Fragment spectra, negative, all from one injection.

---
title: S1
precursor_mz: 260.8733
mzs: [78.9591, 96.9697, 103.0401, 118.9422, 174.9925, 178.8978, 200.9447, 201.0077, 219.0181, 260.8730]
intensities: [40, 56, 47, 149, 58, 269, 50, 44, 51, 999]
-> No confident formula. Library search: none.

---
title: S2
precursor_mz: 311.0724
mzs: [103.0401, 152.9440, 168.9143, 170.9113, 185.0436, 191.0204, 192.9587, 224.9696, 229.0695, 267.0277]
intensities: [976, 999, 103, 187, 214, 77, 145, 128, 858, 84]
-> No confident formula. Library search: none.

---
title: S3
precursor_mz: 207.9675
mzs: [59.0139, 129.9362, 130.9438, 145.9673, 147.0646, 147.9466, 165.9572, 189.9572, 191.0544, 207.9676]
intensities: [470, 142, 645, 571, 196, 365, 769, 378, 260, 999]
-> Reads as inorganic or metal-containing ion.

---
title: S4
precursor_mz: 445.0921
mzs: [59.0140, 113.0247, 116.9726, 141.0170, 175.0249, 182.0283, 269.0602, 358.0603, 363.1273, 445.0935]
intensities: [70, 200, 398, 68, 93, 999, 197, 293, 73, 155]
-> Mass differences fit C6H8O6 to 269.0602. Likely formula C17H22N2O10S ([M-H]-, ion C17H21N2O10S-).
Chance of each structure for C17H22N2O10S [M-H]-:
  CC(=O)Nc1ccc(O)c(SCC(N)C(=O)OC2OC(C(=O)O)C(O)C(O)C2O)c1 (in silico) (7%)
  CC(=O)Nc1ccc(OC2OC(C(=O)O)C(O)C(O)C2O)c(SCC(N)C(=O)O)c1 (in silico) (4%)
  something else (89%)

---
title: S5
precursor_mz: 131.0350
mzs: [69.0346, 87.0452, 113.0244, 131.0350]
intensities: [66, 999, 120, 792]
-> Mass differences fit H2O to 113.0244, CO2 to 87.0452. [M-H]- of C5H8O4; best candidate, uncertain: Glutaric acid, O=C(O)CCCC(=O)O.
Chance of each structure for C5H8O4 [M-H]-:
  Glutaric acid, O=C(O)CCCC(=O)O (65%)
  Methylsuccinic acid, CC(CC(=O)O)C(=O)O (4%)
  2-hydroxy-2-methyl-3-oxobutanoic acid, CC(=O)C(C)(O)C(=O)O (3%)
  something else (28%)

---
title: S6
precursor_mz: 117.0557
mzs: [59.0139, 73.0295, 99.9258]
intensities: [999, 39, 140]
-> [M-H]- of C5H10O3; best candidate, uncertain: 3-hydroxyisovaleric acid, CC(C)(O)CC(=O)O.
Chance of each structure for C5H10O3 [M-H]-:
  3-hydroxyisovaleric acid, CC(C)(O)CC(=O)O (68%)
  3-hydroxypentanoic acid, CCC(O)CC(=O)O (5%)
  something else (27%)

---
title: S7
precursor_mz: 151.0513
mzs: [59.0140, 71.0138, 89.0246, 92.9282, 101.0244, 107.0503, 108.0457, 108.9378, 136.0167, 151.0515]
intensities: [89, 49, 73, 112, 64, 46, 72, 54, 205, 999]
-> Mass differences fit HNCO to 108.0457. Ion formula probably C7H7N2O2-.

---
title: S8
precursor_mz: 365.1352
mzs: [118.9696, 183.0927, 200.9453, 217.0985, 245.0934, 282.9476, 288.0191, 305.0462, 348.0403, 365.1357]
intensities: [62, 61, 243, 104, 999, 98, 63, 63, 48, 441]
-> Likely formula C17H22N2O7 ([M-H]-, ion C17H21N2O7-).
Chance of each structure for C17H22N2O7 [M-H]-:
  Tryptophan 2-C-mannoside, NC(Cc1c(C2OC(CO)C(O)C(O)C2O)[nH]c2ccccc12)C(=O)O (43%)
  1-beta-D-Glucopyranosyl-L-tryptophan, NC(Cc1cn(C2OC(CO)C(O)C(O)C2O)c2ccccc12)C(=O)O (10%)
  NC(Cc1c[nH]c2ccccc12)C(=O)OCC1OC(O)C(O)C(O)C1O (7%)
  something else (40%)

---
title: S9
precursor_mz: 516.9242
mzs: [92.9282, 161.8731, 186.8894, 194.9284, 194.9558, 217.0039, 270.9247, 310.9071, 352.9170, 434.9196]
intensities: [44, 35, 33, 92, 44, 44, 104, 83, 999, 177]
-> Reads as inorganic or metal-containing ion.

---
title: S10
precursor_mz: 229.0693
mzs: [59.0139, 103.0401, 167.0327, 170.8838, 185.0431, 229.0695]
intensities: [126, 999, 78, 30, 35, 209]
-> No confident formula. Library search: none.

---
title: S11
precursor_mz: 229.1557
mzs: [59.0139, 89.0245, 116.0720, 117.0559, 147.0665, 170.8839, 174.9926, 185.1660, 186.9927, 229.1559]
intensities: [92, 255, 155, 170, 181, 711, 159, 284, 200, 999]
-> Mass differences fit CO2 to 185.1660. No confident formula. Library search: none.

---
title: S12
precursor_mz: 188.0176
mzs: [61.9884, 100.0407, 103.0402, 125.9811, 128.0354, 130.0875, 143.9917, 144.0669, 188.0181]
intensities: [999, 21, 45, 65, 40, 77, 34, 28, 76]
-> Reads as inorganic or metal-containing ion.

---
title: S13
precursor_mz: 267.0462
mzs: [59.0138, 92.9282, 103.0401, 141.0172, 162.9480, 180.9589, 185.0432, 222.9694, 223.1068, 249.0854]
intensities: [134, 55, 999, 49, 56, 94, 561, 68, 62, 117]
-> No confident formula. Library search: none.

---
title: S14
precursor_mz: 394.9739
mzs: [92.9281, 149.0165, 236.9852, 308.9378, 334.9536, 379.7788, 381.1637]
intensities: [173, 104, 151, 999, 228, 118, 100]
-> Reads as inorganic or metal-containing ion.

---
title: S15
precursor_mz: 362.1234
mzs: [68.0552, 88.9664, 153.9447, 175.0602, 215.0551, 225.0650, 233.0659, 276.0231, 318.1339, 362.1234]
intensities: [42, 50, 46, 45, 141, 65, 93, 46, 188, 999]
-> Mass differences fit CO2 to 318.1339. Likely His Trp from METLIN, NC(Cc1cnc[nH]1)C(=O)NC(Cc1c[nH]c2ccccc12)C(=O)O or a close isomer (C17H19N5O3, [M+Na-2H]-). This ion alone may not settle the call.

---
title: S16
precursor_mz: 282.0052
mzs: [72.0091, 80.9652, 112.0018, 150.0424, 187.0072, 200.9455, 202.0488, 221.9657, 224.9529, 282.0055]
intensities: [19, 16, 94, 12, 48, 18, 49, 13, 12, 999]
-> Mass differences fit SO3 to 202.0488. [M+Na-2H]- of C9H11NO6S, probably tyrosine O-sulfate, NC(Cc1ccc(OS(=O)(=O)O)cc1)C(=O)O. This ion alone may not settle the call.

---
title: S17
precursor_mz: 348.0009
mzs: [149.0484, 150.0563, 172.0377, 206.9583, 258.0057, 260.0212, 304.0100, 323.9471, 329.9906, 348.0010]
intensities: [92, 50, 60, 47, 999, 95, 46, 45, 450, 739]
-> Mass differences fit H2O to 329.9906. Candidate ion formulas, none certain: C15H10NO5S2- (score 0.21, explains 70%). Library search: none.

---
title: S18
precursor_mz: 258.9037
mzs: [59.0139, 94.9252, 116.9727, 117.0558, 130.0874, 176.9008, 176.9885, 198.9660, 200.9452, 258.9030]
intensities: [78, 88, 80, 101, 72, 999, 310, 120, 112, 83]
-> Reads as inorganic or metal-containing ion.

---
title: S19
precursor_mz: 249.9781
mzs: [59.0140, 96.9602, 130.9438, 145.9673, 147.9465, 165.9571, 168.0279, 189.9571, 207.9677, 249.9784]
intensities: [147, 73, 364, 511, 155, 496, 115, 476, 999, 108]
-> Reads as inorganic or metal-containing ion.

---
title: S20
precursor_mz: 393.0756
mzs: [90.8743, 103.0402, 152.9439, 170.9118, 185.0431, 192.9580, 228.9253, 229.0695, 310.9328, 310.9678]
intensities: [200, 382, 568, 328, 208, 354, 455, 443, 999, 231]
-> Reads as inorganic or metal-containing ion.

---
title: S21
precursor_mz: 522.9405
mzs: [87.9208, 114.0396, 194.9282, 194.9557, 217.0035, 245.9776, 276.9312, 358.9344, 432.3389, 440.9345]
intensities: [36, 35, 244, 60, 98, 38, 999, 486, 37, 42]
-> Reads as inorganic or metal-containing ion.

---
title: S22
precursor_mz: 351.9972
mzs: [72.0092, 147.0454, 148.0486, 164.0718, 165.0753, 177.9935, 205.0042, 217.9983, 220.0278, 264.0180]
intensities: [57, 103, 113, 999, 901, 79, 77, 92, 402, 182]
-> No confident formula. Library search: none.

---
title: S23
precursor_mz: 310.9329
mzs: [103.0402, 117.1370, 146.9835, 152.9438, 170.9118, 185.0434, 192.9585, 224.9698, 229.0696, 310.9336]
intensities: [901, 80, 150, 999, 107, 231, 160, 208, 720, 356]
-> No confident formula. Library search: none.

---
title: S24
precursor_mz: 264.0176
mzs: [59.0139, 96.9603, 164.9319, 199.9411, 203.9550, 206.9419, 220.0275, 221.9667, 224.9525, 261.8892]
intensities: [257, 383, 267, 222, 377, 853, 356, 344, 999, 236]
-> Reads as inorganic or metal-containing ion.

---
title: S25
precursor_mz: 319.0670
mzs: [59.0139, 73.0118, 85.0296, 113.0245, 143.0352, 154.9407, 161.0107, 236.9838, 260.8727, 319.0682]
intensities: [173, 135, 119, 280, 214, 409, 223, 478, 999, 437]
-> Mass differences fit C6H8O6 to 143.0352. Ion formula probably C12H15O10-. Some main peaks are unassigned, so the spectrum may be mixed.

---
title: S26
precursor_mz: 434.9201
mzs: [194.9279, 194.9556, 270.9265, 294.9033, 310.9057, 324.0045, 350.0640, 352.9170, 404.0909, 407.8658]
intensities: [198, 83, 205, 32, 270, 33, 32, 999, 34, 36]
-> Reads as inorganic or metal-containing ion.

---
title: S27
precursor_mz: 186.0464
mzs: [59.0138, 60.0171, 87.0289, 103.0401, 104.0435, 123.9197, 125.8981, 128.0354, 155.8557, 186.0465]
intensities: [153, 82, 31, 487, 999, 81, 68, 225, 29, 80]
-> No confident formula. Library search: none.

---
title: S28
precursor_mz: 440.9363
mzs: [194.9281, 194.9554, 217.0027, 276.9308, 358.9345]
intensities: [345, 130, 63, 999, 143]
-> Reads as inorganic or metal-containing ion.

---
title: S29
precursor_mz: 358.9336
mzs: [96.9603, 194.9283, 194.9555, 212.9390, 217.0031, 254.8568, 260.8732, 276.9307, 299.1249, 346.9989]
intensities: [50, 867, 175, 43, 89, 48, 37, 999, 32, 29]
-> Reads as inorganic or metal-containing ion.

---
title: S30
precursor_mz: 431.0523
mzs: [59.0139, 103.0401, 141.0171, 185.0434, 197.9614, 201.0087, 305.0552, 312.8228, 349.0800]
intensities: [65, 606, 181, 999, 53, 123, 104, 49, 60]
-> No confident formula. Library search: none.
